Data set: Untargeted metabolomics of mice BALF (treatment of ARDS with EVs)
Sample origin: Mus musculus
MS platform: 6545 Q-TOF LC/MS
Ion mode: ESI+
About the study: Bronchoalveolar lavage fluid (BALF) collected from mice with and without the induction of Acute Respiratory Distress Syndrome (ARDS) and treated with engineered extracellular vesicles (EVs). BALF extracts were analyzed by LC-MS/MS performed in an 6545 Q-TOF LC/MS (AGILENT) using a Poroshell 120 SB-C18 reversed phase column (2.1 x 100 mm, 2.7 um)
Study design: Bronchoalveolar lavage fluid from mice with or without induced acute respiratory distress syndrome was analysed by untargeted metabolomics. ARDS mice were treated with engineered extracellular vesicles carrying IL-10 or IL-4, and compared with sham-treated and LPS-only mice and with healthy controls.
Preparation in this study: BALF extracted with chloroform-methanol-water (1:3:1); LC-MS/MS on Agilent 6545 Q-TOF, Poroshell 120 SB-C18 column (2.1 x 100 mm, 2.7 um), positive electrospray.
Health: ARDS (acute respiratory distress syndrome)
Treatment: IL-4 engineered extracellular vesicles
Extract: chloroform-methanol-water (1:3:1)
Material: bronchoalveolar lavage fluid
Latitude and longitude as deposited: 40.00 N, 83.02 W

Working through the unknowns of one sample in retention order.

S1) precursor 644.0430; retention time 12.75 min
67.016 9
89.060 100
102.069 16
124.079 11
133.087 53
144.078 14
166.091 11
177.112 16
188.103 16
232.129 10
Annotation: No confident match or formula.

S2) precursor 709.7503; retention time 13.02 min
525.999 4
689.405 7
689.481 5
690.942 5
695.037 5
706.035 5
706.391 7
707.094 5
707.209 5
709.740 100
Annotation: No confident match or formula.

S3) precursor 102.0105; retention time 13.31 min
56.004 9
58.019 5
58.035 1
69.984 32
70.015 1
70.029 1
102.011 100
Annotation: Losses from the precursor: CH4O to 69.984, CO2 to 58.019, CH2O2 to 56.004.

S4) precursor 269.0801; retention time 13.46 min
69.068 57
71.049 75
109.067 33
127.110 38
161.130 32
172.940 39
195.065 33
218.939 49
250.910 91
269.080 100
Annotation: Not annotated.

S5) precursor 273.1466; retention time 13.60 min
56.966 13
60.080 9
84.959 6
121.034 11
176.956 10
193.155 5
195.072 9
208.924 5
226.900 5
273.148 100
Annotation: Best ion formula, uncertain: C15H22NaO3+. This ion alone may not settle the call.

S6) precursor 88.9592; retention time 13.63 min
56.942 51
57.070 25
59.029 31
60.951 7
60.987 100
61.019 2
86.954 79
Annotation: Reads as inorganic or metal-containing ion. Confidence 0.80.

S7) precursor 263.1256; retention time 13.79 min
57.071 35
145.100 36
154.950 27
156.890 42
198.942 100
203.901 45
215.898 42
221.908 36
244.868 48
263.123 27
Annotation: Unassigned.

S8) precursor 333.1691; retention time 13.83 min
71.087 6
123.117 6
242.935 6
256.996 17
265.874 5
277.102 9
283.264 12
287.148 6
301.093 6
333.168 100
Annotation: Not annotated.

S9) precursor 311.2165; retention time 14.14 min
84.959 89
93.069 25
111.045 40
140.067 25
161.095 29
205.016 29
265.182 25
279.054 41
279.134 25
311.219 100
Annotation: No annotation.

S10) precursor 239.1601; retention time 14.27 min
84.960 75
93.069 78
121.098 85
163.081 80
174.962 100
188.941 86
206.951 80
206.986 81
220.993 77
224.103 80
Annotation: Not annotated.

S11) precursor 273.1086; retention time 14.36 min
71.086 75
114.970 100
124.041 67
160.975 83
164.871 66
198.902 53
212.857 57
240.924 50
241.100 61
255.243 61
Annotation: Not annotated.

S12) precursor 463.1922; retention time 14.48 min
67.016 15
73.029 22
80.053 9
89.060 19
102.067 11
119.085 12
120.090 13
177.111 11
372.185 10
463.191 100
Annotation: Unknown.

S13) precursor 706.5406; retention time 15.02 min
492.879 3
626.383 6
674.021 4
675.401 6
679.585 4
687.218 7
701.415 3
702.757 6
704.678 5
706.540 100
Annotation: Best ion formula, uncertain: C38H77NO8P+.

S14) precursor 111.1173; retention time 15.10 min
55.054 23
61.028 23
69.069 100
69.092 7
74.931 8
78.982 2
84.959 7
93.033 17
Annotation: Losses from the precursor: C3H6 to 69.069, C4H8 to 55.054. Tentative formulas, best first: C8H15+ (score 0.66, explains 44%). Under C8H15+: fragment formulas: 69.069 C5H9+, 55.054 C4H7+.

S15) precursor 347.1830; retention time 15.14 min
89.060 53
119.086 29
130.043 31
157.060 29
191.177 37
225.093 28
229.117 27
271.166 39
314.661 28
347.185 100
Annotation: No annotation.

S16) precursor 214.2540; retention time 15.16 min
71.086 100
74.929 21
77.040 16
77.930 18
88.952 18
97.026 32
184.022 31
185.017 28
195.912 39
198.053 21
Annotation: The ion is C14H32N+. Some main peaks are unassigned, so the spectrum may be mixed.

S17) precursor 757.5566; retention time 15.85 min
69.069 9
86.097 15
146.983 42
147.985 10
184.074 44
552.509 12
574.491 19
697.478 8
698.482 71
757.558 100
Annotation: Losses from the precursor: C3H9N to 698.482.

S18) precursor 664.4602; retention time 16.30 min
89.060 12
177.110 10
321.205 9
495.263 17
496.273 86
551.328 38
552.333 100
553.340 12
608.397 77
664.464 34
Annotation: Losses from the precursor: C4H8 to 608.397.

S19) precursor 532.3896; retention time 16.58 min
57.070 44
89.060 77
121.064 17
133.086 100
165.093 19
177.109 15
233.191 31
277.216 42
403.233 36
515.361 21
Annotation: Likely CC(C)(C)CC(C)(C)c1ccc(OCCOCCOCCOCCOCCOCCOCCO)cc1 (C28H50O8, [M+NH4]+). Likely class: Benzene and substituted derivatives. Confidence 0.77.
Possible structures for C28H50O8 [M+NH4]+ (probability): 77% CC(C)(C)CC(C)(C)c1ccc(OCCOCCOCCOCCOCCOCCOCCO)cc1; 23% not listed
Peak formulas, by exact mass: 57.070 C4H9+ from *C(C)(C)C; 121.064 C8H9O+; 165.093 C10H13O2+; 233.191 C16H25O+ from *CCOc1ccc(C(C)(C)CC(C)(C)C)cc1; 277.216 C18H29O2+ from *CCOCCOc1ccc(C(C)(C)CC(C)(C)C)cc1; 403.233 C20H35O8+ from *c1ccc(OCCOCCOCCOCCOCCOCCOCCO)cc1; 515.361 C28H51O8+ (loss of NH3)

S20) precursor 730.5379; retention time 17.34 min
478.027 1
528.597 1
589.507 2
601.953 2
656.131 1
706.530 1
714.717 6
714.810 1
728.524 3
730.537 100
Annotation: Best ion formula, uncertain: C40H77NO8P+. A better scan would help confirm this.

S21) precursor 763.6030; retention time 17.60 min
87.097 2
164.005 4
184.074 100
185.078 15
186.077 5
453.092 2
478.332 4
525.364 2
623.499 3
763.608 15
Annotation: Best ion formula, uncertain: C41H84N2O8P+. Confidence 0.68.
Peak formulas, by exact mass: 184.074 C5H15NO4P+; 186.077 C8H12NO4+; 478.332 C24H49NO6P+

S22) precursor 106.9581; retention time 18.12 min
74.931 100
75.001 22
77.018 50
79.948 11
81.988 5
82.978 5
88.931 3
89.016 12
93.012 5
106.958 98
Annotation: Losses from the precursor: HCN to 79.948, CH4O to 74.931.

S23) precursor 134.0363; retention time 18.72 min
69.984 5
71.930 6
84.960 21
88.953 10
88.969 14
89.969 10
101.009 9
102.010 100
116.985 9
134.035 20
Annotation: Losses from the precursor: CH4O to 102.010. Tentative formulas, best first: C6H4N3O+ (score 0.21, explains 18%).

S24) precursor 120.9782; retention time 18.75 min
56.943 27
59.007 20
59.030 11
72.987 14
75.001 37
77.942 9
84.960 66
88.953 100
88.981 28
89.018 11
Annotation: Reads as inorganic or metal-containing ion. Confidence 0.80.

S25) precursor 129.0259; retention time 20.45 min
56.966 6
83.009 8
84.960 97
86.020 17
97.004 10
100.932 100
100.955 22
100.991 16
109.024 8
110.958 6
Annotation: Reads as inorganic or metal-containing ion. Confidence 0.80.

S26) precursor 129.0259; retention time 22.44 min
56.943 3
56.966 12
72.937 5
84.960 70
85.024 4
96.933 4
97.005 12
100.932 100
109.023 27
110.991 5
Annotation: Reads as inorganic or metal-containing ion. Confidence 0.80.

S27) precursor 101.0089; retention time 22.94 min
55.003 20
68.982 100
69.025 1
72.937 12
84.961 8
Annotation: Reads as inorganic or metal-containing ion. Confidence 0.80.

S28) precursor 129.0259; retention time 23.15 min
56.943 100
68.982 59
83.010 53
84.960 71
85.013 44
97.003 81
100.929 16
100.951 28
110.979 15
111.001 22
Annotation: Unknown.

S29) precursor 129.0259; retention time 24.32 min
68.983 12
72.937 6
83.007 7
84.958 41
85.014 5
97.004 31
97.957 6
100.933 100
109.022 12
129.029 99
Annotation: Reads as inorganic or metal-containing ion. Confidence 0.80.
